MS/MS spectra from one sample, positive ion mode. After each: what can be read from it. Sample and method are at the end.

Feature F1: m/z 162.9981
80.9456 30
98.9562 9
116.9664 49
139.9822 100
Likely inorganic or metal-containing ion. Estimated probability 0.80. Elutes at 2.9 min.

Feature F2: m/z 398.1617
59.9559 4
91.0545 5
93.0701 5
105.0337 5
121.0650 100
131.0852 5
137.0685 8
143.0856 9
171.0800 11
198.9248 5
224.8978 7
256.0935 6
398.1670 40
Fragments with one fitting formula: 143.0856 C11H11+, 131.0852 C10H11+, 121.0650 C8H9O+, 93.0701 C7H9+. No confident formula. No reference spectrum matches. Elutes at 3.0 min.

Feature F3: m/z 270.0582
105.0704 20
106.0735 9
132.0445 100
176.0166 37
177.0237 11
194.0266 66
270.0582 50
Ion C15H12NO2S+, likely [M+H]+ of C15H11NO2S; structure open. Estimated probability 0.86. Elutes at 3.0 min.
Peaks:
- 270.0582 C15H12NO2S+ precursor
- 194.0266 C9H8NO2S+
- 177.0237 C9H7NOS+•
- 176.0166 C9H6NOS+
- 132.0445 C8H6NO+
Candidates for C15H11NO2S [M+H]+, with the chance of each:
- 1-(4-hydroxyphenyl)sulfanylisoquinolin-7-ol, Oc1ccc(Sc2nccc3ccc(O)cc23)cc1, p=15%
- something else, p=85%

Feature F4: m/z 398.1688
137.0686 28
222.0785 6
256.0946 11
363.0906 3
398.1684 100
Best ion formula, uncertain: C19H25N3NaO5+. Estimated probability 0.64. Elutes at 3.1 min.
Peaks:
- 398.1684 C19H25N3NaO5+ precursor
- 256.0946 C13H15NNaO3+
- 137.0686 C5H10N2NaO+

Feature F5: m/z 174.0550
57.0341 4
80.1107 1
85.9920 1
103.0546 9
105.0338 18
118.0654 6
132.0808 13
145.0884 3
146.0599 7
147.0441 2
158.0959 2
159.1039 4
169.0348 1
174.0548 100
Best ion formula, uncertain: C10H8NO2+. Estimated probability 0.73. Elutes at 3.0 min.
Peaks:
- 174.0548 C10H8NO2+ precursor
- 147.0441 C9H7O2+
- 146.0599 C9H8NO+
- 118.0654 C8H8N+
- 105.0338 C7H5O+
- 103.0546 C8H7+

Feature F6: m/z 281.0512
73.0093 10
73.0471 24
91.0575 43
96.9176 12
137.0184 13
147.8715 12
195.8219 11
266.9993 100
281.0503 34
Likely siloxane background ion. Estimated probability 0.95. Elutes at 3.0 min.

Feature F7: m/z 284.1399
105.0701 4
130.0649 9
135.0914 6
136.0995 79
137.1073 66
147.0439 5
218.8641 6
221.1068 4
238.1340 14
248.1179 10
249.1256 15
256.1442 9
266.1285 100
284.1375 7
Ion C16H18N3O2+, likely [M+H]+ of C16H17N3O2; structure open. Estimated probability 0.75. Elutes at 3.1 min.
Peaks:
- 284.1375 C16H18N3O2+ precursor
- 266.1285 C16H16N3O+
- 256.1442 C15H18N3O+
- 249.1256 C16H15N3+•
- 248.1179 C16H14N3+
- 238.1340 C15H16N3+
- 221.1068 C15H13N2+
- 147.0439 C9H7O2+
- 137.1073 C8H13N2+
- 136.0995 C8H12N2+•
- 135.0914 C8H11N2+
- 130.0649 C9H8N+
- 105.0701 C8H9+
Candidates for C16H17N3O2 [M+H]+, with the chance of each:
- Cc1nc(C)c(CC2(O)C(=O)Nc3ccccc32)nc1C (in silico), p=19%
- something else, p=81%

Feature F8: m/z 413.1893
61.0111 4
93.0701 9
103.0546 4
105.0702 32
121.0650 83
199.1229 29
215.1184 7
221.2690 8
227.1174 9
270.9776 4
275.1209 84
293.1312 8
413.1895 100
Best ion formula, uncertain: C23H29N2O3S+. Estimated probability 0.79. Elutes at 3.1 min.
Peaks:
- 413.1895 C23H29N2O3S+ precursor
- 293.1312 C15H21N2O2S+
- 275.1209 C15H19N2OS+
- 227.1174 C14H15N2O+
- 215.1184 C13H15N2O+
- 199.1229 C13H15N2+
- 121.0650 C8H9O+
- 105.0702 C8H9+
- 103.0546 C8H7+
- 93.0701 C7H9+
- 61.0111 C2H5S+

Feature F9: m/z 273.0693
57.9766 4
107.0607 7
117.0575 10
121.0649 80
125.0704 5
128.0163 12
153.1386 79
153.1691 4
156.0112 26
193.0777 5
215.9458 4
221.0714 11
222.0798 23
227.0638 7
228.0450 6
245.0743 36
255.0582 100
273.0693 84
Best ion formula, uncertain: C14H13N2O2S+. Estimated probability 0.65. Elutes at 3.0 min.
Peaks:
- 273.0693 C14H13N2O2S+ precursor
- 255.0582 C14H11N2OS+
- 245.0743 C13H13N2OS+
- 227.0638 C13H11N2S+
- 222.0798 C14H10N2O+•
- 221.0714 C14H9N2O+
- 156.0112 C6H6NO2S+
- 128.0163 C5H6NOS+
- 125.0704 C6H9N2O+
- 121.0649 C8H9O+
- 107.0607 C6H7N2+

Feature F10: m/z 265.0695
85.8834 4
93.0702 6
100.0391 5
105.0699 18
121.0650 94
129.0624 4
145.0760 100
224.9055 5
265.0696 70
[M+Na]+ of C12H10N4O2, probably lumichrome, Cc1cc2nc3[nH]c(=O)[nH]c(=O)c3nc2cc1C. Likely class: Pteridines and derivatives. Another ion of the same compound would help confirm this. Estimated probability 0.88. Elutes at 2.9 min.
Peaks:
- 265.0696 C12H10N4NaO2+ precursor
- 145.0760 C9H9N2+
- 121.0650 C8H9O+
- 105.0699 C8H9+
- 100.0391 C4H6NO2+

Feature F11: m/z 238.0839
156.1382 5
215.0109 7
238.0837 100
Ion formula C13H13NNaO2+; adduct and structure open. Another ion of the same compound would help confirm this. Elutes at 3.0 min.

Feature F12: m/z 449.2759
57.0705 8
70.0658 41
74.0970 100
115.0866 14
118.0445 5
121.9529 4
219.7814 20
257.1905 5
Fragments with one fitting formula: 115.0866 C5H11N2O+, 74.0970 C4H12N+. No confident formula. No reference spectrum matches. Elutes at 3.1 min.

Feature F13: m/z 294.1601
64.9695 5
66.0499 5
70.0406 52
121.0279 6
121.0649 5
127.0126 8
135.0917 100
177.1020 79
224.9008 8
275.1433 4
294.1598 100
Ion C18H20N3O+, likely [M+H]+ of C18H19N3O; structure open. Estimated probability 0.71. Elutes at 3.0 min.
Peaks:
- 294.1598 C18H20N3O+ precursor
- 177.1020 C10H13N2O+
- 135.0917 C8H11N2+
- 121.0649 C8H9O+

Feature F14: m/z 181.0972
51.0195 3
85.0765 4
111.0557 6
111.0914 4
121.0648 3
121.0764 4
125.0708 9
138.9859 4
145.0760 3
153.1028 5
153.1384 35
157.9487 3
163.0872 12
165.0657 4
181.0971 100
Ion formula C9H13N2O2+; adduct and structure open. Estimated probability 0.99. Elutes at 3.1 min.
Peaks:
- 181.0971 C9H13N2O2+ precursor
- 165.0657 C8H9N2O2+
- 163.0872 C9H11N2O+
- 153.1028 C8H13N2O+
- 145.0760 C9H9N2+
- 125.0708 C6H9N2O+
- 121.0764 C7H9N2+
- 121.0648 C8H9O+
- 111.0914 C6H11N2+
- 111.0557 C5H7N2O+
- 85.0765 C4H9N2+

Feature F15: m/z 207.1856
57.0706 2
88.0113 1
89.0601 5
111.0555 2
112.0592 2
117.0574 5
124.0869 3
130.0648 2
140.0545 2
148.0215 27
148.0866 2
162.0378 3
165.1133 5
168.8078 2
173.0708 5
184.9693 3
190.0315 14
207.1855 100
No confident formula. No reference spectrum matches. Elutes at 2.9 min.

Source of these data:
Organism: Escherichia coli
Acquired on: Q Exactive HF
Preparation in this study: Bacterial cultures with pooled xenobiotics sampled at several time points; LC-MS/MS on a Q Exactive HF.
Method: Q Exactive HF
Time: time point 9
Dataset: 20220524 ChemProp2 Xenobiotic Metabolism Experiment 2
